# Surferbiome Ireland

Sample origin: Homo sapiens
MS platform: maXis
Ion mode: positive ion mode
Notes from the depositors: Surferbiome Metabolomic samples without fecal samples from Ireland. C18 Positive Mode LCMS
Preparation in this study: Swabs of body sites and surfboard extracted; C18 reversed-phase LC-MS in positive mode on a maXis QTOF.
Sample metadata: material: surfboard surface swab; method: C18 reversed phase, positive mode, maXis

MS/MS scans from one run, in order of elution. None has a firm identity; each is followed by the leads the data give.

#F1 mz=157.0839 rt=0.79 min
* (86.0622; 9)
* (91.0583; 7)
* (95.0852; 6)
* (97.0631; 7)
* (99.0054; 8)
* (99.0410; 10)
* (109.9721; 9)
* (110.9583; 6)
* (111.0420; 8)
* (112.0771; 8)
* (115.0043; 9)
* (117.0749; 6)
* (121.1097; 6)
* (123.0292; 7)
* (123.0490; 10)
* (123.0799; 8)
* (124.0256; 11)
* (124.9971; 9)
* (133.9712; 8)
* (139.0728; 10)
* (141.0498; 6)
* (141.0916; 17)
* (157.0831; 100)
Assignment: Best ion formula, uncertain: C6H14NaO3+. This scan alone may not settle the call.

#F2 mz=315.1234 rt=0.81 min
* (82.9992; 3)
* (105.0337; 12) C7H5O+
* (130.1179; 4)
* (131.0833; 3)
* (141.0877; 3)
* (149.0598; 100) C9H9O2+
* (150.0636; 13)
* (157.0849; 5)
* (182.0671; 3)
* (235.1080; 4)
* (251.1268; 3)
* (255.0925; 4)
* (272.9941; 4)
* (288.0310; 3)
Assignment: Tentatively Diethylene glycol dibenzoate, O=C(OCCOCCOC(=O)c1ccccc1)c1ccccc1 or a related isomer (C18H18O5, [M+H]+). This scan alone may not settle the call. Confidence 0.58.
Chance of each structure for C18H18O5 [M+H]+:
  Diethylene glycol dibenzoate, O=C(OCCOCCOC(=O)c1ccccc1)c1ccccc1: 0.31
  3-(3,4-dimethoxyphenyl)-7-methoxy-2,3-dihydrochromen-4-one, COc1ccc2c(c1)OCC(c1ccc(OC)c(OC)c1)C2=O: 0.03
  none of these: 0.66

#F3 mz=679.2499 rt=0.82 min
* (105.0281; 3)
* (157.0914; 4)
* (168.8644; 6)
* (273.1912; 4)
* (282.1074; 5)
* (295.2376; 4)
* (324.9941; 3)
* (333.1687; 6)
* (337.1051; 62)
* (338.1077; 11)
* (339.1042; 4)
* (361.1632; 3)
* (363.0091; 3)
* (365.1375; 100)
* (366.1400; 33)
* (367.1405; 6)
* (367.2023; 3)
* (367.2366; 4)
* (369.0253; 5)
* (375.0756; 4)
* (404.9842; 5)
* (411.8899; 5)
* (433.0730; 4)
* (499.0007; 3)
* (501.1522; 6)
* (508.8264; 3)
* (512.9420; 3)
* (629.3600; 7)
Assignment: Tentative formulas, best first: C33H40N2NaO12+ (82% of fragment height).

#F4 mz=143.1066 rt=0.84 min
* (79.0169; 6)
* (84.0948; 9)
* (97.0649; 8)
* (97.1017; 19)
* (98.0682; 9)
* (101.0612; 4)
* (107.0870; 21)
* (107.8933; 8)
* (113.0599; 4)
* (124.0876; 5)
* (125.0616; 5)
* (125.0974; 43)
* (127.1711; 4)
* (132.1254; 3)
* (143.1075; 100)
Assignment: Ion formula C8H15O2+; adduct and structure open. This scan alone may not settle the call.

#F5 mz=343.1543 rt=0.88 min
* (103.8580; 7)
* (105.0349; 18)
* (105.0531; 6)
* (106.0334; 5)
* (130.9855; 7)
* (153.9161; 6)
* (155.0452; 7)
* (163.0751; 100) C10H11O2+
* (164.0818; 14)
* (165.0923; 8)
* (170.0806; 8)
* (173.0854; 7)
* (181.0520; 5)
* (183.0995; 21)
* (184.1037; 5)
* (184.1383; 6)
* (193.1555; 6)
* (233.0916; 7)
* (245.0995; 5)
* (258.7693; 7)
* (284.0505; 6)
* (285.0900; 8)
* (308.1498; 5)
* (310.2050; 6)
* (316.1111; 6)
* (327.1967; 7)
* (341.2318; 6)
* (341.2648; 5)
Assignment: [M+H]+ of C20H22O5; probably Di(propylene glycol) dibenzoate, CC(COCC(C)OC(=O)c1ccccc1)OC(=O)c1ccccc1 or a near isomer. Confidence 0.74.
Chance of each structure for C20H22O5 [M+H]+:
  Di(propylene glycol) dibenzoate, CC(COCC(C)OC(=O)c1ccccc1)OC(=O)c1ccccc1: 0.43
  2-(2-benzoyloxypropoxy)propyl benzoate, CC(COC(=O)c1ccccc1)OCC(C)OC(=O)c1ccccc1: 0.05
  none of these: 0.52

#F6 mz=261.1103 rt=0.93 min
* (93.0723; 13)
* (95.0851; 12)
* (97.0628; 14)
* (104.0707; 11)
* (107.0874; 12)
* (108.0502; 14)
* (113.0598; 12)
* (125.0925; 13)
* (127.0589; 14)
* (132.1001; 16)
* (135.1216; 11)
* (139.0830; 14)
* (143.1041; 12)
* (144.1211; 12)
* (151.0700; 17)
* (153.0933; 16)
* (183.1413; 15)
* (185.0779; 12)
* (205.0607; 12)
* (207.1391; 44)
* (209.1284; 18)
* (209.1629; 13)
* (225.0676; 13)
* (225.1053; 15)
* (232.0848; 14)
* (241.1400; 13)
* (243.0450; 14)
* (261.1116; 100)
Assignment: Ion formula C13H18NaO4+; adduct and structure open. Another ion of the same compound would help confirm this. Much of the strong signal is not assigned to this ion.

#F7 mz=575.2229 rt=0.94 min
* (147.1075; 13)
* (203.0560; 13) C8H11O6+
* (209.1486; 12)
* (211.1253; 16)
* (215.0542; 12) C9H11O6+
* (233.0488; 13)
* (245.0711; 14)
* (261.0700; 14)
* (261.1133; 20) C15H17O4+
* (262.1116; 18)
* (263.0877; 13) C12H16NaO5+
* (269.0471; 12)
* (299.1518; 12)
* (317.1400; 12) C18H21O5+
* (321.9940; 13)
* (337.1040; 66) C18H18NaO5+
* (337.1566; 12)
* (338.1117; 19) C18H19NaO5+•
* (338.9548; 13)
* (360.3887; 13)
* (365.1375; 100)
* (365.2389; 12)
* (366.1414; 24)
* (367.1332; 16)
* (385.1784; 12)
* (433.2916; 13)
* (445.1476; 13)
* (573.3459; 13)
Assignment: Best ion formula, uncertain: C31H36NaO9+. This scan alone may not settle the call. Confidence 0.63.

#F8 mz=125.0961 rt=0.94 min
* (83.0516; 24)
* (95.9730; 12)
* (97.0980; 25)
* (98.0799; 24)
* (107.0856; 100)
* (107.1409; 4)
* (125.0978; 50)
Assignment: Losses from the precursor: H2O to 107.0856. By mass alone: 107.0856 C8H11+. Tentative formulas, best first: C8H13O+ (33% of fragment height). Top candidate: [M+H]+ of C8H12O.

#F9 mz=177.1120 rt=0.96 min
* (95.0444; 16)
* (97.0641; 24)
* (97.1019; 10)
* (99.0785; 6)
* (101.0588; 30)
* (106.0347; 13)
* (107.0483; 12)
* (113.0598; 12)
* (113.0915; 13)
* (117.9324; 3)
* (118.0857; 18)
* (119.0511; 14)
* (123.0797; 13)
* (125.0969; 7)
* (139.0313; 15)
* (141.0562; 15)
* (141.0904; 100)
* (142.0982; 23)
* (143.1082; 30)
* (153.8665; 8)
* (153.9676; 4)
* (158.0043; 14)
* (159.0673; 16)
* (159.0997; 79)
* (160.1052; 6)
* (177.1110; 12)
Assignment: Likely formula C8H16O4 ([M+H]+, ion C8H17O4+).

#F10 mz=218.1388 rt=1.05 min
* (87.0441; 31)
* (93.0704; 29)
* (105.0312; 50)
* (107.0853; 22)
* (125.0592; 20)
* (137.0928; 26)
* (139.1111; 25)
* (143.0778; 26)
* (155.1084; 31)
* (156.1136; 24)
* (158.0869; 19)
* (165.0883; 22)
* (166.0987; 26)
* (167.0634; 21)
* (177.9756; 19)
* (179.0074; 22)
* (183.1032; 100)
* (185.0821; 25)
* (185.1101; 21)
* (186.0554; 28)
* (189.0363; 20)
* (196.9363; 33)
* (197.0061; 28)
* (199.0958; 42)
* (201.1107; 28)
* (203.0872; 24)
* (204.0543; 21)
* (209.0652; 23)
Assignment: Ion formula C10H20NO4+; adduct and structure open. Much of the strong signal is not assigned to this ion.

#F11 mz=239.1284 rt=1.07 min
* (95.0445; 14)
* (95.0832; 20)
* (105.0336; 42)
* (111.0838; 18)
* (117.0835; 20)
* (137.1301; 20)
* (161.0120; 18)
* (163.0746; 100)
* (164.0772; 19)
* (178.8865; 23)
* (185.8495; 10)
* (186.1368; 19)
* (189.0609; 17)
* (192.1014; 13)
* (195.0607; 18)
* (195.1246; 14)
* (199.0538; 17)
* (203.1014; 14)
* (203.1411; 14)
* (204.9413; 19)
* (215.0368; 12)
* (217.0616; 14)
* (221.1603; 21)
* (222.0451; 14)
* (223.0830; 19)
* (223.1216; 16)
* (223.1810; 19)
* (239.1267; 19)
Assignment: Best ion formula, uncertain: C13H19O4+. Much of the strong signal is not assigned to this ion.

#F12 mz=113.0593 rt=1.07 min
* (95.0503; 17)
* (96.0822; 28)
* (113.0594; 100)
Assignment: Best ion formula, uncertain: C6H9O2+. This scan alone may not settle the call.

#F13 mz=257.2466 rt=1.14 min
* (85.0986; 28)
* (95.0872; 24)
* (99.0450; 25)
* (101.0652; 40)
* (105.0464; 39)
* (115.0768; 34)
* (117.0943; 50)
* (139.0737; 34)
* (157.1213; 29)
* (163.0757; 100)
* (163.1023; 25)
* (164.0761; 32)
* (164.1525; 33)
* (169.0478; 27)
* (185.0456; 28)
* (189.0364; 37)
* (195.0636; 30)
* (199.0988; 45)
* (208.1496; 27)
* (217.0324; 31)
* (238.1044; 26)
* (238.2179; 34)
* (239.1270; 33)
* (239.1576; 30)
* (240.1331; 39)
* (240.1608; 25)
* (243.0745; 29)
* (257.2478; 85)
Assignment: Best ion formula, uncertain: C16H33O2+. This scan alone may not settle the call. Much of the strong signal is not assigned to this ion.

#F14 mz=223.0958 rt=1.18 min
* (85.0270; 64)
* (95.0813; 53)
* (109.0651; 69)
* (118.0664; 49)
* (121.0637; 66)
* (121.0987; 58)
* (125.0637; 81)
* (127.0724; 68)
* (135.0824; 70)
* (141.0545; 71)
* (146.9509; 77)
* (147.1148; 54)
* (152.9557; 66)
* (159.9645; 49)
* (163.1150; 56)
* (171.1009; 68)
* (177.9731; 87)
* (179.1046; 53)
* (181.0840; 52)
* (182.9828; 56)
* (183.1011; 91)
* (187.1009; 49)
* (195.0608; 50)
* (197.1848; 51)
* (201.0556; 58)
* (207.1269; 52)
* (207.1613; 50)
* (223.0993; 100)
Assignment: Losses from the precursor: C2H2O to 181.0840, CO2 to 179.1046. By mass alone: 109.0651 C7H9O+.

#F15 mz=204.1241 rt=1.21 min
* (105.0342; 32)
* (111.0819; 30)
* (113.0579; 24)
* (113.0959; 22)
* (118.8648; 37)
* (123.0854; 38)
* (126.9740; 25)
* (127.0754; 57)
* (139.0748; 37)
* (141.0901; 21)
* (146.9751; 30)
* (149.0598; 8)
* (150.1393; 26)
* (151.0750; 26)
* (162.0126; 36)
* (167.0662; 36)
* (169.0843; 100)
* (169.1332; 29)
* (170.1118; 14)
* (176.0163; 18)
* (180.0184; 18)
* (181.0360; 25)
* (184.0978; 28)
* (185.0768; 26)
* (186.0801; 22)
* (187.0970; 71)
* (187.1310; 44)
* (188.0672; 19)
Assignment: Ion formula C9H18NO4+; adduct and structure open.

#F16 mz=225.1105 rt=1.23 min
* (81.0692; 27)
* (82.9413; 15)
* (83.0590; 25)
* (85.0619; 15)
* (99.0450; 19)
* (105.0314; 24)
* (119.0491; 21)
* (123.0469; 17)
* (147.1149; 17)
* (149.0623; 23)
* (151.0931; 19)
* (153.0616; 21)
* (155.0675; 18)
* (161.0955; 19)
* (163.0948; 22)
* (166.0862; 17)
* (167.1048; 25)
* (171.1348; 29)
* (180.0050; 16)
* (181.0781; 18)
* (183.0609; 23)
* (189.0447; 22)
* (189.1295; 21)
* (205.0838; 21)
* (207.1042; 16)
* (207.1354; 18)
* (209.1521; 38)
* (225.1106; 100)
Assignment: Best ion formula, uncertain: C10H18NaO4+. This scan alone may not settle the call.

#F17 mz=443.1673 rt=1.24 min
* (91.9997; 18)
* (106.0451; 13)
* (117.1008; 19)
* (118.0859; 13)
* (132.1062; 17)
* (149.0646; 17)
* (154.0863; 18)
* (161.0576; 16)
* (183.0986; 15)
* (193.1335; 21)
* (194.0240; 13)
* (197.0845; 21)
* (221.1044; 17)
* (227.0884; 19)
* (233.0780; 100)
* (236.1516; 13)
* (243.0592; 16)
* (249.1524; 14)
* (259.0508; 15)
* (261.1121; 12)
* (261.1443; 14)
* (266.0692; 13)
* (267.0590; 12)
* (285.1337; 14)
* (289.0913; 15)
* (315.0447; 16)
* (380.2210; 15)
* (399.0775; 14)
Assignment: By mass alone: 118.0859 C5H12NO2+.

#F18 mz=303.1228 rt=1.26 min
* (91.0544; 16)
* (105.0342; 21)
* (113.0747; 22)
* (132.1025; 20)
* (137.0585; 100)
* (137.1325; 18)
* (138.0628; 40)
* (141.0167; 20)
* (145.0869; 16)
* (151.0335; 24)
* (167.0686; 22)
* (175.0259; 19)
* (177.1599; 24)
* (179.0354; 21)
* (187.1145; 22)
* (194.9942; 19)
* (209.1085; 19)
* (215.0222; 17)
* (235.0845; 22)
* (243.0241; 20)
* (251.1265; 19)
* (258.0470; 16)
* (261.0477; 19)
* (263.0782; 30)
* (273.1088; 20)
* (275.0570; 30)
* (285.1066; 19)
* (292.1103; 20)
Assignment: Best ion formula, uncertain: C17H19O5+. Much of the strong signal is not assigned to this ion.

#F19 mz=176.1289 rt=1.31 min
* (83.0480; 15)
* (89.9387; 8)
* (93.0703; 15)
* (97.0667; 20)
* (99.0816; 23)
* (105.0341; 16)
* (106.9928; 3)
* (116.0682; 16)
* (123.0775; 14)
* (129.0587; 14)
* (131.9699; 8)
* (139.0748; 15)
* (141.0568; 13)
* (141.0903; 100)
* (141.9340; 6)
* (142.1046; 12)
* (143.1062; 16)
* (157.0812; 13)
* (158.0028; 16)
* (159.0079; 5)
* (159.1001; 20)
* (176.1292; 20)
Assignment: Ion formula C8H18NO3+; adduct and structure open.
